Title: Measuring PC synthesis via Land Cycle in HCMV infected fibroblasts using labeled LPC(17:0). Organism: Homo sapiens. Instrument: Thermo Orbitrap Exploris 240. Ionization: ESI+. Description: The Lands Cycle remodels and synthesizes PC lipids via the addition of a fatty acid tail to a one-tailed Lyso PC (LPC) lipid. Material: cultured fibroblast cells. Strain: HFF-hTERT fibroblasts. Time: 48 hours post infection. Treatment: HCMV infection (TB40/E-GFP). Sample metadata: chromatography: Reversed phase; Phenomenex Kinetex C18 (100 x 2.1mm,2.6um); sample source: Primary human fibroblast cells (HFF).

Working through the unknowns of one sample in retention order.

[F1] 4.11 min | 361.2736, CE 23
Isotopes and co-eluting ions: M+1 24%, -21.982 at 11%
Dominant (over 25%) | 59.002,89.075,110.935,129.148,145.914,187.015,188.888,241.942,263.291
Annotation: Best ion formula, uncertain: C23H37O3+. A better scan would help confirm this. Some main peaks are unassigned, so the spectrum may be mixed.

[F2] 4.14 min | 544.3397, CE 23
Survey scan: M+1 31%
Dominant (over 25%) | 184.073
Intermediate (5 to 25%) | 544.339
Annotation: Probably LPC 20:4, C28H50NO7P, as [M+H]+. Estimated probability 0.82.
Fragment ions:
  544.339 = precursor
  184.073 = C5H15NO4P+

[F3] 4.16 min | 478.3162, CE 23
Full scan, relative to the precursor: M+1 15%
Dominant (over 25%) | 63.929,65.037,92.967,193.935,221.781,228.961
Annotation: Best ion formula, uncertain: C27H44NO6+. A better scan would help confirm this. Some main peaks are unassigned, so the spectrum may be mixed.

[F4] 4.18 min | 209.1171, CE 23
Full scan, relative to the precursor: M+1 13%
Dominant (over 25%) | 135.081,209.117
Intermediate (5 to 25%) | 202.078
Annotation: Likely formula C12H16O3 ([M+H]+, ion C12H17O3+). Estimated probability 0.80.
Fragment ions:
  209.117 = precursor
  135.081 = C9H11O+ (C3H6O2 lost)

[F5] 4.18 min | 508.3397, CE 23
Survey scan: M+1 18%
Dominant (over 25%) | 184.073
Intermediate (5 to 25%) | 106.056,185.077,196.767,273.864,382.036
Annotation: Probably LPC 17:1, C25H50NO7P, as [M+H]+. Estimated probability 0.74.
Fragment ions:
  184.073 = C5H15NO4P+

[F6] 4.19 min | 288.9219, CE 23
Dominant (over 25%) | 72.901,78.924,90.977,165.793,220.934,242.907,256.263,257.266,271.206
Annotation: Likely inorganic or metal-containing ion. Estimated probability 0.65.

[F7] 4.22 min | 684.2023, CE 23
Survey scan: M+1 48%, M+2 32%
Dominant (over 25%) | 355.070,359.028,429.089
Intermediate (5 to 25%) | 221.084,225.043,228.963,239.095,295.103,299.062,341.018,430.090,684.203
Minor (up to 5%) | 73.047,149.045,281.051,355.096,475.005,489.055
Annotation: Likely siloxane background ion. Estimated probability 0.95.

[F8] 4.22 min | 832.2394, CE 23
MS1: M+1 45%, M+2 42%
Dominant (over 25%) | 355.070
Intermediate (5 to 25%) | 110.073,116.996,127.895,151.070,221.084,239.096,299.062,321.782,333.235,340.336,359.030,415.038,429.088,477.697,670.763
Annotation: Likely siloxane background ion. A better scan would help confirm this. Estimated probability 0.93.

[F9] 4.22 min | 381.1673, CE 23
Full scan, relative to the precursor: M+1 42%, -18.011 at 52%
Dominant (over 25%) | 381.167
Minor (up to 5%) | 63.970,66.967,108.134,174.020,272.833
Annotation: Best ion formula, uncertain: C21H26NaO5+. This ion alone may not settle the call.

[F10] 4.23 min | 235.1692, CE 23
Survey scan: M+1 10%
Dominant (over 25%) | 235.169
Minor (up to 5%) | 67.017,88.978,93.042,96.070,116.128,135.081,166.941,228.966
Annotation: Best ion formula, uncertain: C15H23O2+.

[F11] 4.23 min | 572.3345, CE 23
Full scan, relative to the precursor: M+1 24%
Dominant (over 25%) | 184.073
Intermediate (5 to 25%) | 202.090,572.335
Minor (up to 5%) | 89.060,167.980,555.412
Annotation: Best ion formula, uncertain: C29H51NO8P+. A better scan would help confirm this. Estimated probability 0.71.
Fragment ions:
  572.335 = precursor
  184.073 = C5H15NO4P+

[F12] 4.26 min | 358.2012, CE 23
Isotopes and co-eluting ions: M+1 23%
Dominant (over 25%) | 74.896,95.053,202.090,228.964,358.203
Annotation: Ion formula C21H28NO4+; adduct and structure open. A better scan would help confirm this.

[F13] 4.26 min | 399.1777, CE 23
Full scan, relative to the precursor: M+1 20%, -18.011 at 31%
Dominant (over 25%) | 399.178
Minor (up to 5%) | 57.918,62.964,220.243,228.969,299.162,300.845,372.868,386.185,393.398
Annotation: Best ion formula, uncertain: C21H28NaO6+. A better scan would help confirm this.

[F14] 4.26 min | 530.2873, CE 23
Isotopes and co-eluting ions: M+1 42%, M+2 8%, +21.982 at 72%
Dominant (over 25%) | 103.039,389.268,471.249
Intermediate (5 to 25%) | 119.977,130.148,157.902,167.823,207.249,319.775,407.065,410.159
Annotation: Best ion formula, uncertain: C26H45NO8P+. A better scan would help confirm this. Estimated probability 0.70.
Fragment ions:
  471.249 = C24H40O7P+ (C2H5NO lost)
  389.268 = C24H37O4+
  103.039 = C4H7O3+

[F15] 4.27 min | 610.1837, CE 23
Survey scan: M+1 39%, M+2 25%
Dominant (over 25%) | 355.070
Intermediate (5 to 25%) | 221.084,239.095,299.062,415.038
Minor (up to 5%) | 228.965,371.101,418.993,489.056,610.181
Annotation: Likely siloxane background ion. Estimated probability 0.95.

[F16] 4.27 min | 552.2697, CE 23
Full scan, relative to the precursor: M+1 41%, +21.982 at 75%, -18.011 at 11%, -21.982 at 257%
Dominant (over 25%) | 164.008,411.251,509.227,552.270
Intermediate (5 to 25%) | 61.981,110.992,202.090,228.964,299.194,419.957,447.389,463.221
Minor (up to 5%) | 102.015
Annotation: Best ion formula, uncertain: C26H44NNaO8P+.
Fragment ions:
  552.270 = precursor
  509.227 = C24H39NaO8P+ (C2H5N lost)
  463.221 = C23H37NaO6P+ (C3H7NO2 lost)
  164.008 = C2H8NNaO4P+
  102.015 = CH5NNaO3+

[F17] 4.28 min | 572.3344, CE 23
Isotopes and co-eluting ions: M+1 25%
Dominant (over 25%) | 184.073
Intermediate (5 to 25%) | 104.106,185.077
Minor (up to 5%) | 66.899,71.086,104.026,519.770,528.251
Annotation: Best ion formula, uncertain: C29H51NO8P+. A better scan would help confirm this. Estimated probability 0.71.
Fragment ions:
  184.073 = C5H15NO4P+
  104.106 = C5H14NO+
  71.086 = C5H11+

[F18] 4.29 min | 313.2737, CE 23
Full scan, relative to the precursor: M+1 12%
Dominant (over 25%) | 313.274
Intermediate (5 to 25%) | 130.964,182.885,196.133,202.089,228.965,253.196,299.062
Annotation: Best ion formula, uncertain: C19H37O3+. A better scan would help confirm this.

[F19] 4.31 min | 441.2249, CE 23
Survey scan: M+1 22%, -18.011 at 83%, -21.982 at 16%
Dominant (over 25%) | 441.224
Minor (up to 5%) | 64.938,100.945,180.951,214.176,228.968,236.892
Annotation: Best ion formula, uncertain: C24H34NaO6+. This ion alone may not settle the call.

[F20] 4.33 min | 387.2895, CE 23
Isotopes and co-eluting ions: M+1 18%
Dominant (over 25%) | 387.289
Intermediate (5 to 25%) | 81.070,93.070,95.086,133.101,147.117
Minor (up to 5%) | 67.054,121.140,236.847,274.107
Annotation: Best ion formula, uncertain: C25H39O3+. Estimated probability 0.55.
Chance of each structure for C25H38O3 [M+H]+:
  CCCC(=O)OC1CCC2(C)C(CCC3C4CC=C(C(C)=O)C4(C)CCC32)C1 (14%)
  not listed (86%)
Fragment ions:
  387.289 = precursor
  147.117 = C11H15+
  133.101 = C10H13+
  95.086 = C7H11+
  93.070 = C7H9+
  81.070 = C6H9+
  67.054 = C5H7+

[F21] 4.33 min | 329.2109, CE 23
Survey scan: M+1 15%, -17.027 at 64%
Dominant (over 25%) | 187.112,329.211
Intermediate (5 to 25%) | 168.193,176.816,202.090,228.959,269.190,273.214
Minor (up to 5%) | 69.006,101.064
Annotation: Best ion formula, uncertain: C21H29O3+. Estimated probability 0.87.
Chance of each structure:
  C=CC1=CC2C(=O)CC13C(C(=O)OC)C(C)(C=C)CCC3C2(C)C as [M+H]+ (19%)
  CCc1c(C)ccc2c1C(=O)CC1C(C)(CC(=O)O)CCCC21C as [M+H]+ (8%)
  COC(=O)C1(C)CCCC2(C)c3cc(OC)c(C(C)O)cc3CCC12 as [M+H-H2O]+ (5%)
  not listed (68%)
Fragment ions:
  329.211 = precursor
  269.190 = C19H25O+ (C2H4O2 lost)
  187.112 = C13H15O+

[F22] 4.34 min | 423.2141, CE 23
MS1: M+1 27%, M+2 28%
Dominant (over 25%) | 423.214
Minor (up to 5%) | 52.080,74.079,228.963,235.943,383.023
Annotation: Best ion formula, uncertain: C24H32NaO5+. This ion alone may not settle the call.

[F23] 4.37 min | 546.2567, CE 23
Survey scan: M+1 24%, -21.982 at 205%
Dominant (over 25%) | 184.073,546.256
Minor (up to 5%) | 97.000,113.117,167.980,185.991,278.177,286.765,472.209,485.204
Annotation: Formula candidates: C29H37N3NaO6+, score 0.49.

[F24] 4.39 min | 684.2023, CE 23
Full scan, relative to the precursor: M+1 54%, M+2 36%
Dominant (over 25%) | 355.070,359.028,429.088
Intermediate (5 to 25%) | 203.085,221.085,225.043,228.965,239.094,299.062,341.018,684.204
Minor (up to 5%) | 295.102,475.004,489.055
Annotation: Likely siloxane background ion. Estimated probability 0.95.

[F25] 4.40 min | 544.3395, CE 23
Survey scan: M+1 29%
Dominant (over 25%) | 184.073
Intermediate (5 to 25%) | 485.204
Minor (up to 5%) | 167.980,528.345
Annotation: Tentatively the lipid LPC 20:4 (C28H50NO7P, [M+H]+). Estimated probability 0.57.
Fragment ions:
  184.073 = C5H15NO4P+
